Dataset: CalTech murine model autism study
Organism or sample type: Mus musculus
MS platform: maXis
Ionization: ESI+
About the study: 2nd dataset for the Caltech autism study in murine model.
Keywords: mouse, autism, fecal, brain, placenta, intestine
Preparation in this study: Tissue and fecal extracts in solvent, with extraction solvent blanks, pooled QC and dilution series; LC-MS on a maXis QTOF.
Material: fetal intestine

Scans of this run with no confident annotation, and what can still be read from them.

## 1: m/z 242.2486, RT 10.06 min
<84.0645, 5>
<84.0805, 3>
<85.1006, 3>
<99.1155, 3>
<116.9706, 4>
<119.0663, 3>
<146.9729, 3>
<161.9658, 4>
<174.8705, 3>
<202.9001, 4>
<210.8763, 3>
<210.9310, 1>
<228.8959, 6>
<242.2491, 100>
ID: No confident formula. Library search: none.

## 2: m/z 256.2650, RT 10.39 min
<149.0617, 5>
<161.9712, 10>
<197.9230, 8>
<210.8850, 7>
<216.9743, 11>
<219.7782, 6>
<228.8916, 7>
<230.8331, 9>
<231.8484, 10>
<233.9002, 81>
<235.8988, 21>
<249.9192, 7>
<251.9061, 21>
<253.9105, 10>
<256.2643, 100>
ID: Best ion formula, uncertain: C16H34NO+. A better scan would help confirm this. Much of the strong signal is not assigned to this ion.

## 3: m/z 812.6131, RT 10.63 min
<146.9821, 6>
<184.0740, 100>
<185.0748, 7>
<207.9979, 4>
<627.5365, 12>
<628.5314, 5> "C40H70NO4+ (C6H17O4P lost)"
<629.5458, 7>
<808.5775, 3>
<809.5895, 6>
<810.5920, 15>
<812.6163, 19> "precursor"
ID: C46H87NO8P+; most likely C46H86NO8P as [M+H]+. No structure assigned.

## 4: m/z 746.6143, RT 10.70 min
<95.0868, 3>
<184.0739, 100>
<185.0754, 8>
<186.0830, 4>
<265.2487, 7>
<274.0568, 3>
<287.0994, 3>
<287.1589, 3>
<312.2519, 4>
<346.7837, 3>
<470.8043, 3>
<474.1685, 5>
<480.2677, 4>
<563.5407, 4>
<575.5073, 9>
<577.4178, 5>
<577.5226, 26>
<578.5939, 4>
<596.5842, 3>
<605.5458, 9>
<606.5684, 7>
<653.9839, 4>
<664.0734, 6>
<682.5648, 3>
<683.8132, 5>
<699.5733, 4> "C40H80N2O5P+ (CH5NO lost)"
<744.4918, 3>
<744.5709, 4>
ID: Best ion formula, uncertain: C41H85N3O6P+. Another ion of the same compound would help confirm this.

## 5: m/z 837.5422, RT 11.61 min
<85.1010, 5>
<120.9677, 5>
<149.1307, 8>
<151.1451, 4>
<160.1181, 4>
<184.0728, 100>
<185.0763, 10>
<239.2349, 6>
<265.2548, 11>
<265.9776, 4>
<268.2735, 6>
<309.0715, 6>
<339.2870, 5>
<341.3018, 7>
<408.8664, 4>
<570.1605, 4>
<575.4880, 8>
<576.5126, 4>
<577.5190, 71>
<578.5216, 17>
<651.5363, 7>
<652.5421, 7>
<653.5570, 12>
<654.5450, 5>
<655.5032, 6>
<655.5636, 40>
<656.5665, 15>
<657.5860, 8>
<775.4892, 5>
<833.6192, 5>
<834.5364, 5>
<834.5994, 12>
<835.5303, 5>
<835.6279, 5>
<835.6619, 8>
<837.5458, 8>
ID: A weak lead: PS 40:6, C46H78NO10P, [M+H]+. What was isolated is the M+1 isotope of that ion.

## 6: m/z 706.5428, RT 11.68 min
<87.0443, 4>
<101.0910, 4>
<115.0763, 4> "C6H11O2+"
<117.0899, 4>
<125.0024, 4>
<184.0235, 6> "C7H6NO5+"
<184.0723, 100> "C5H15NO4P+"
<185.0784, 10>
<186.0776, 5>
<188.0696, 6> "C11H10NO2+"
<192.9410, 4>
<203.1295, 6>
<217.0609, 4> "C9H14O4P+"
<218.0862, 4>
<232.1664, 5>
<238.0196, 4>
<254.0912, 6>
<285.1249, 6>
<313.2712, 8> "C19H37O3+"
<326.9414, 4>
<335.1171, 5>
<371.0179, 5>
<371.0779, 4>
<415.8166, 5>
<422.7546, 6>
<440.9655, 4>
<510.7079, 6>
<524.2210, 6>
<577.5029, 5>
<702.5498, 4>
<703.5723, 21>
<703.7464, 5>
<704.1552, 7>
<704.5809, 11>
<704.9404, 4>
<706.5355, 62> "precursor"
ID: C38H77NO8P+; most likely C38H76NO8P as [M+H]+. No structure assigned. A better scan would help confirm this.
